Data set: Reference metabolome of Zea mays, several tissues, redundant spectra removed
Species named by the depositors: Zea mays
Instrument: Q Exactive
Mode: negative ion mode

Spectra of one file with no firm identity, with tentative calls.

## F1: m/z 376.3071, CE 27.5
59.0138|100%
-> Ion formula probably C20H42NO5-. (p = 0.81).
Peaks:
59.0138 C2H3O2-

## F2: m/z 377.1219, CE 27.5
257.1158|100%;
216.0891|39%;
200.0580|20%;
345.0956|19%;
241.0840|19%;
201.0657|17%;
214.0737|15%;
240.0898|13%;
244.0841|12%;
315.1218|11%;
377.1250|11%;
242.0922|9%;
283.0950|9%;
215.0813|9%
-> Precursor loses CH4O to 345.0956.

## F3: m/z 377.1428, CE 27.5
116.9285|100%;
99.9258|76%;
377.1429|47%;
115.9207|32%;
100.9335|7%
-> Reads as iron adduct ion (FeC16H32NO3Cl-). (p = 0.59)

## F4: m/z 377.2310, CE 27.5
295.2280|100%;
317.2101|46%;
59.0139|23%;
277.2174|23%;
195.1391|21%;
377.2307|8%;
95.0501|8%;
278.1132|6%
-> Precursor loses C2H4O2 to 317.2101. By mass alone: 95.0501 C6H7O-, 59.0139 C2H3O2-.

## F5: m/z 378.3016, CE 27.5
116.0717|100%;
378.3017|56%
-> A weak lead: FA 18:2 amide of valine, C23H41NO3, [M-H]-. (p = 0.60).
Peaks:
116.0717 C5H10NO2-
378.3017 C23H40NO3- precursor

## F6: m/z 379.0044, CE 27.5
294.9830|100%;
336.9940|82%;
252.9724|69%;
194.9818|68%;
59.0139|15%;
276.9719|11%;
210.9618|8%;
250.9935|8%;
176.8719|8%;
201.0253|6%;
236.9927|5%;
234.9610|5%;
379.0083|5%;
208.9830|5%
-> Reads as inorganic or metal-containing ion. (p = 0.80)

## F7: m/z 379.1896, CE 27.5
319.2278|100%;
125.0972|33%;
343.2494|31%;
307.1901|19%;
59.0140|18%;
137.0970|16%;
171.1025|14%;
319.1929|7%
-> By mass alone: 171.1025 C9H15O3-, 137.0970 C9H13O-, 125.0972 C8H13O-, 59.0140 C2H3O2-.

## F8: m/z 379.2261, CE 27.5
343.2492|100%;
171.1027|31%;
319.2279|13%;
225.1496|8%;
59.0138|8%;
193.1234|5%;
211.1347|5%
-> Likely the lipid FA 19:1;O3 (C19H36O5, [M+Cl]-). (p = 0.71).
Peaks:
59.0138 C2H3O2-
171.1027 C9H15O3-
193.1234 C12H17O2- loss of C7H19ClO3
343.2492 C19H35O5- loss of HCl

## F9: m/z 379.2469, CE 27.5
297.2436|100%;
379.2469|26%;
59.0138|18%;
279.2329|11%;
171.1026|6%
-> By mass alone: 171.1026 C9H15O3-, 59.0138 C2H3O2-.

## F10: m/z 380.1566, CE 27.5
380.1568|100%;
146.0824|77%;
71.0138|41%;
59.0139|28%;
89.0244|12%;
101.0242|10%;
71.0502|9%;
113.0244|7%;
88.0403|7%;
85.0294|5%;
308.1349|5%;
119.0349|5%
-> [M-H]- of C15H27NO10; probably CC(C)(COC1OC(CO)C(O)C(O)C1O)C(O)C(=O)NCCC(=O)O or a near isomer. (p = 0.71).
Candidates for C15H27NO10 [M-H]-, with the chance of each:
0.71 CC(C)(COC1OC(CO)C(O)C(O)C1O)C(O)C(=O)NCCC(=O)O
0.29 not listed
Peaks:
59.0139 C2H3O2-
71.0138 C3H3O2-
71.0502 C4H7O-
85.0294 C4H5O2-
88.0403 C3H6NO2-
89.0244 C3H5O3-
101.0242 C4H5O3-
113.0244 C5H5O3-
119.0349 C4H7O4-
146.0824 C6H12NO3-
308.1349 C12H22NO8- loss of C3H4O2
380.1568 C15H26NO10- precursor

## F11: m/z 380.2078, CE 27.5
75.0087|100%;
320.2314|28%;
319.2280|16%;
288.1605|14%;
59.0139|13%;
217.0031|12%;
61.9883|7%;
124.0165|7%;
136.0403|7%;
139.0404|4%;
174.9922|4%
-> Candidate ion formulas, none certain: C20H30NO6- (score 0.67, explains 73%). The first would be C20H31NO6 as [M-H]-. If C20H30NO6-: fragment formulas: 288.1605 C17H22NO3-, 139.0404 C7H7O3-, 136.0403 C7H6NO2-, 75.0087 C2H3O3-, 59.0139 C2H3O2-.

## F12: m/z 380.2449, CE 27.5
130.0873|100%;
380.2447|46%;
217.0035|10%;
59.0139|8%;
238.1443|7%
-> Candidate ion formulas, none certain: C21H34NO5- (score 0.57, explains 73%). The first would be C21H35NO5 as [M-H]-. If C21H34NO5-: assigned ions: 238.1443 C13H20NO3-, 130.0873 C6H12NO2-, 59.0139 C2H3O2-.

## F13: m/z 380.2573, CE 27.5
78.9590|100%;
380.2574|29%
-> Likely the lipid SPBP 18:0;O2 (C18H40NO5P, [M-H]-). (p = 0.83).
Peaks:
78.9590 O3P-
380.2574 C18H39NO5P- precursor

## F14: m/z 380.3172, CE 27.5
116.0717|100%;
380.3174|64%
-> A weak lead: FA 18:1 amide of valine, C23H43NO3, [M-H]-. (p = 0.57).
Peaks:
116.0717 C5H10NO2-
380.3174 C23H42NO3- precursor

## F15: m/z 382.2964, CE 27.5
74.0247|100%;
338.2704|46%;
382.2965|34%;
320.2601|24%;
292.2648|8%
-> Likely the lipid FA 18:1 amide of threonine (C22H41NO4, [M-H]-). (p = 0.79).
Peaks:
74.0247 C2H4NO2-
292.2648 C19H34NO- loss of C3H6O3
320.2601 C20H34NO2- loss of C2H6O2
338.2704 C20H36NO3- loss of C2H4O
382.2965 C22H40NO4- precursor

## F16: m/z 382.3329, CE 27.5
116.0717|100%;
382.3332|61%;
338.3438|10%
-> [M-H]- of C23H45NO3; a weak lead is N-Stearoyl valine, CCCCCCCCCCCCCCCCCC(=O)NC(C(=O)O)C(C)C or something close to it. (p = 0.51).
Candidates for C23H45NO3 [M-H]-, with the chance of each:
0.51 N-Stearoyl valine, CCCCCCCCCCCCCCCCCC(=O)NC(C(=O)O)C(C)C
0.19 2-(octadecanoylamino)pentanoic acid, CCCCCCCCCCCCCCCCCC(=O)NC(CCC)C(=O)O
0.06 2-[octadecanoyl(propyl)amino]acetic acid, CCCCCCCCCCCCCCCCCC(=O)N(CCC)CC(=O)O
0.24 not listed
Peaks:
116.0717 C5H10NO2-
382.3332 C23H44NO3- precursor

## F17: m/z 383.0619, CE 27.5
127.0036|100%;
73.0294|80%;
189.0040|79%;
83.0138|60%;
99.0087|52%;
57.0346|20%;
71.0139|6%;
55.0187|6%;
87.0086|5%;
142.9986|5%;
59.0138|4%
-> [M-H]- of C16H16O11; a weak lead is 2-Feruloylhydroxycitric acid, COc1cc(C=CC(=O)OC(C(=O)O)C(O)(CC(=O)O)C(=O)O)ccc1O or something close to it. (p = 0.52).
Candidates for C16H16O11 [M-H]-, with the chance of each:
0.21 2-Feruloylhydroxycitric acid, COc1cc(C=CC(=O)OC(C(=O)O)C(O)(CC(=O)O)C(=O)O)ccc1O
0.79 not listed
Peaks:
55.0187 C3H3O-
57.0346 C3H5O-
59.0138 C2H3O2-
71.0139 C3H3O2-
73.0294 C3H5O2-
83.0138 C4H3O2-
87.0086 C3H3O3-
99.0087 C4H3O3-
127.0036 C5H3O4-
142.9986 C5H3O5-
189.0040 C6H5O7- loss of C10H10O4

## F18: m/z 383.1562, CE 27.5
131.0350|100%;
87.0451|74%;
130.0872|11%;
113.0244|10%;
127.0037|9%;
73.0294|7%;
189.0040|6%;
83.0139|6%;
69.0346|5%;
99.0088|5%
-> By mass alone: 131.0350 C5H7O4-, 130.0872 C6H12NO2-, 127.0037 C5H3O4-, 113.0244 C5H5O3-, 87.0451 C4H7O2-, 83.0139 C4H3O2-, 73.0294 C3H5O2-, 69.0346 C4H5O-. Candidate ion formulas, none certain: C16H23N4O7- (score 0.15, explains 95%).

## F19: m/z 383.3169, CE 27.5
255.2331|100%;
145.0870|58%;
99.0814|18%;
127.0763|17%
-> C23H43O4-; most likely C23H44O4 as [M-H]-. No structure assigned. (p = 1.00).
Candidates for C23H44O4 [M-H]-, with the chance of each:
0.06 CCCCCCCCCCCCCCCC(=O)OC(CCCCC)C(=O)O (in silico)
0.05 5-hexadecanoyloxyheptanoic acid, CCCCCCCCCCCCCCCC(=O)OC(CC)CCCC(=O)O
0.03 CCCCCCCCCCCCCCCC(=O)OCCCCCCC(=O)O (in silico)
0.86 not listed
Peaks:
99.0814 C6H11O-
127.0763 C7H11O2-
145.0870 C7H13O3-
255.2331 C16H31O2- loss of C7H12O2

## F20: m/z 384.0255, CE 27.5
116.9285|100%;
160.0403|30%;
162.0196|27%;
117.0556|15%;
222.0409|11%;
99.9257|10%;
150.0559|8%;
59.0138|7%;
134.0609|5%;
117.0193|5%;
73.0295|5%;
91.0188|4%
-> By mass alone: 117.0556 C5H9O3-, 117.0193 C4H5O4-, 59.0138 C2H3O2-.

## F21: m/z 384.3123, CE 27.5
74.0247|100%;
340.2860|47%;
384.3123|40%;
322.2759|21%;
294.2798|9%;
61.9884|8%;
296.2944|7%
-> [M-H]- of C22H43NO4; probably 3-hydroxy-2-(octadecanoylamino)butanoic acid, CCCCCCCCCCCCCCCCCC(=O)NC(C(=O)O)C(C)O or a near isomer. (p = 0.83).
Candidates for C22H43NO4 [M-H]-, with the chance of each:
0.83 3-hydroxy-2-(octadecanoylamino)butanoic acid, CCCCCCCCCCCCCCCCCC(=O)NC(C(=O)O)C(C)O
0.17 not listed
Peaks:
74.0247 C2H4NO2-
294.2798 C19H36NO- loss of C3H6O3
296.2944 C19H38NO- loss of C3H4O3
340.2860 C20H38NO3- loss of C2H4O
384.3123 C22H42NO4- precursor

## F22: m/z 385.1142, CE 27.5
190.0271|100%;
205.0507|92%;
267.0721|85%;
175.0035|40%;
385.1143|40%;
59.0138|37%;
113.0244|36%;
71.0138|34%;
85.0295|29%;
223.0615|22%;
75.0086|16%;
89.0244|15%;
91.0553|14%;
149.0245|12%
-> [M-H]- of C17H22O10; a weak lead is Sinapoylhexoside, COc1cc(C=CC(=O)OC2OC(CO)C(O)C(O)C2O)cc(OC)c1O or something close to it. (p = 0.50).
Peaks:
59.0138 C2H3O2-
71.0138 C3H3O2-
75.0086 C2H3O3-
85.0295 C4H5O2-
89.0244 C3H5O3-
91.0553 C7H7-
113.0244 C5H5O3-
149.0245 C8H5O3-
190.0271 C10H6O4-•
205.0507 C11H9O4- loss of C6H12O6
223.0615 C11H11O5- loss of C6H10O5
267.0721 C9H15O9- loss of C8H6O
385.1143 C17H21O10- precursor

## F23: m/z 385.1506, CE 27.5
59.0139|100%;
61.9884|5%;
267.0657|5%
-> By mass alone: 59.0139 C2H3O2-. Candidate ion formulas, none certain: C19H21N4O5- (score 0.11, explains 100%).

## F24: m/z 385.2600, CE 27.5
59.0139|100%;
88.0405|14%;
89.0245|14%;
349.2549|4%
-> Ion formula probably C21H37O6-. (p = 0.71).
Peaks:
59.0139 C2H3O2-
89.0245 C3H5O3-

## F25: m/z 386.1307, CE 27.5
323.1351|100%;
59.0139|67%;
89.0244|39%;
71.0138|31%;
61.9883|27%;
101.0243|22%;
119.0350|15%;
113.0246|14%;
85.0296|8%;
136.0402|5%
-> Ion formula probably C13H24NO12-. (p = 0.66).
Peaks:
59.0139 C2H3O2-
71.0138 C3H3O2-
85.0296 C4H5O2-
89.0244 C3H5O3-
101.0243 C4H5O3-
113.0246 C5H5O3-
119.0350 C4H7O4-
136.0402 C7H6NO2-

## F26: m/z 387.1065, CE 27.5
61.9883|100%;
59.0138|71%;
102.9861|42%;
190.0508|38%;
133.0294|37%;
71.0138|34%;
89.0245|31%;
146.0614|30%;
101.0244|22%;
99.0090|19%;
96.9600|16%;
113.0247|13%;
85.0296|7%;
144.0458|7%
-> By mass alone: 113.0247 C5H5O3-, 101.0244 C4H5O3-, 99.0090 C4H3O3-, 89.0245 C3H5O3-, 85.0296 C4H5O2-, 71.0138 C3H3O2-, 59.0138 C2H3O2-. Possible markers: 89.0245 (lactate).

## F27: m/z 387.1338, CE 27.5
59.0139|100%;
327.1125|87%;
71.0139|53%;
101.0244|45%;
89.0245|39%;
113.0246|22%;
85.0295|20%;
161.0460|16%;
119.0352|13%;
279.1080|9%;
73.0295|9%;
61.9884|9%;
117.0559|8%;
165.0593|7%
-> Precursor loses C2H4O2 to 327.1125. By mass alone: 119.0352 C4H7O4-, 117.0559 C5H9O3-, 113.0246 C5H5O3-, 101.0244 C4H5O3-, 89.0245 C3H5O3-, 85.0295 C4H5O2-, 73.0295 C3H5O2-, 71.0139 C3H3O2-, 59.0139 C2H3O2-. Possible markers: 113.0246 (hexuronic acid or hexose fragment), 89.0245 (lactate). Candidate ion formulas, none certain: C15H23N4O6S- (score 0.11, explains 92%).

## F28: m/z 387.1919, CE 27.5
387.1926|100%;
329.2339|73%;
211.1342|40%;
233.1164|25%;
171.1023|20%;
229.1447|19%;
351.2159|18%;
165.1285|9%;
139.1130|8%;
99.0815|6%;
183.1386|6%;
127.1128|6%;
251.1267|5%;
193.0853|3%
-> Precursor loses HCl to 351.2159. By mass alone: 171.1023 C9H15O3-, 165.1285 C11H17O-, 139.1130 C9H15O-, 127.1128 C8H15O-, 99.0815 C6H11O-.

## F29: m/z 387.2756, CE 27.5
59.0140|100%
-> Ion formula probably C21H39O6-. (p = 0.88).
Peaks:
59.0140 C2H3O2-
